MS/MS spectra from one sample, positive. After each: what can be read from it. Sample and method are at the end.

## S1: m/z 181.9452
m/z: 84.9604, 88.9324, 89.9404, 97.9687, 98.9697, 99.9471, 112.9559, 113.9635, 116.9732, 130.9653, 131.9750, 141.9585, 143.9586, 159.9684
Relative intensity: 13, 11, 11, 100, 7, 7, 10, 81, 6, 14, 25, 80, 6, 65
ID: Likely inorganic or metal-containing ion. Retention 898 s.

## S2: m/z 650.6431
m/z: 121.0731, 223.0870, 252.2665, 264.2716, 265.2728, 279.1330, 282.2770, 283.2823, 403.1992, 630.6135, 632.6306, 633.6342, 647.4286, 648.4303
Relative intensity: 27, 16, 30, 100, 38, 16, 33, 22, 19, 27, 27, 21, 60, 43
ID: Tentative composition C42H84NO3+. Much of the strong signal is not assigned to this ion. Retention 856 s.

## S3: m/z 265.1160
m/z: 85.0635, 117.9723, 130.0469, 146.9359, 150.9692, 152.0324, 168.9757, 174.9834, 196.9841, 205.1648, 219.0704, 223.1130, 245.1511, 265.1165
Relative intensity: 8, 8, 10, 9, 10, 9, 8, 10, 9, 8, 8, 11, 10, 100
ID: Composition C11H18N2NaO4+; not identified further. Another ion of the same compound would help confirm this. Retention 162 s.

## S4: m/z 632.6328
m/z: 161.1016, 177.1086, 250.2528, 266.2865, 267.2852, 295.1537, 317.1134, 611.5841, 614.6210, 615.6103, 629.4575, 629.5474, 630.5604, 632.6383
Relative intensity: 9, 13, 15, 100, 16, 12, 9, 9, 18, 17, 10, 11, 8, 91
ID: Losses from the precursor: H2O to 614.6210. Retention 835 s.

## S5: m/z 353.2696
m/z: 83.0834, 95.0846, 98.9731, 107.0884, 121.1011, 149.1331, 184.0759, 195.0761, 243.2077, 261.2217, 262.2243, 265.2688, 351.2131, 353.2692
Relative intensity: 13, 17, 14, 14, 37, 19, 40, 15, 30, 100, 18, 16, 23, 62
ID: Low-mass fragments fit 121.1011 C9H13+. Retention 442 s.

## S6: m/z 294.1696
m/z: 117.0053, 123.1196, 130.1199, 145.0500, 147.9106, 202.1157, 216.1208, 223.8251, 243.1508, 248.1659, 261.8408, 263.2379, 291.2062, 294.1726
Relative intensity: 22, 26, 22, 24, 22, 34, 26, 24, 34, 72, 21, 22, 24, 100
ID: Unassigned. Retention 196 s.

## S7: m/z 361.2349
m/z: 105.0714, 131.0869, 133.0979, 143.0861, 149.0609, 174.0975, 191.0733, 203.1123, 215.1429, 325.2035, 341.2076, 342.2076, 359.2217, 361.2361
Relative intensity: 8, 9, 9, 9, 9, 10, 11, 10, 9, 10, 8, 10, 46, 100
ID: Tentative composition C20H34NaO4+. Retention 391 s.

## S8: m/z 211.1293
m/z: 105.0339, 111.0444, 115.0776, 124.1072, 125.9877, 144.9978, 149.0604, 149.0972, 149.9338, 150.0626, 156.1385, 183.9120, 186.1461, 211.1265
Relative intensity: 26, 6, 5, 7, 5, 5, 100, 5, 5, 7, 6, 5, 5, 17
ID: Unassigned. Retention 231 s.

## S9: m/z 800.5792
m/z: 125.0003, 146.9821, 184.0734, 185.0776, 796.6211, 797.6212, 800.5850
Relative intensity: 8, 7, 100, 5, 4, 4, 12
annotation: C2H6O4P+, -, -, -, -, -, precursor
ID: Probably PC 36:3;O, C44H82NO9P, as [M+H]+. Retention 875 s.

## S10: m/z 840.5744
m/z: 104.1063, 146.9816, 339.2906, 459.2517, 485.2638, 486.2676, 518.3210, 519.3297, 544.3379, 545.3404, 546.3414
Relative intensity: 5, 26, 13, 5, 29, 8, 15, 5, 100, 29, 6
annotation: C5H14NO+, C2H5NaO4P+, C21H39O3+, -, C23H43NaO7P+, -, C24H50NNaO7P+, -, -, -, -
ID: Tentative composition C44H84NNaO10P+. Another ion of the same compound would help confirm this. Retention 479 s.

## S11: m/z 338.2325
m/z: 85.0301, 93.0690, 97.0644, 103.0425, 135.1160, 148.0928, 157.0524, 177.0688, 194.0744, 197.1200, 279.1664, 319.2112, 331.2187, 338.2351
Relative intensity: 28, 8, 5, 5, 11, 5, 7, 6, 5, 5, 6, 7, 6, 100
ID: Low-mass fragments fit 97.0644 C6H9O+. Retention 315 s.

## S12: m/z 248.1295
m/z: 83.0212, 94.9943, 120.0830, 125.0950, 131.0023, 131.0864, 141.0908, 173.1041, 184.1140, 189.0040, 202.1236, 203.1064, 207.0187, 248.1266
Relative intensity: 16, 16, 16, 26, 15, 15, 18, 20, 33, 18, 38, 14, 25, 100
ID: Losses from the precursor: CH2O2 to 202.1236, CH2O2 + H2O to 184.1140. Low-mass fragments fit 141.0908 C8H13O2+. Retention 278 s.

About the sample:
Sample origin: Homo sapiens
MS platform: maXis 4G
Preparation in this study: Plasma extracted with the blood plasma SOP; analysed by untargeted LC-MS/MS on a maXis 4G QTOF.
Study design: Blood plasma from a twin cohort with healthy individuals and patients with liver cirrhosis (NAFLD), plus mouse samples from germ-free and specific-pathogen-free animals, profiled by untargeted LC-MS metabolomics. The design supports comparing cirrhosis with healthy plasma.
Material: blood plasma
Clinical group: healthy
Title: Nobel twin study blood plasma
Keywords: blood, serum, twins, NAFLD, Cirrhosis
Repository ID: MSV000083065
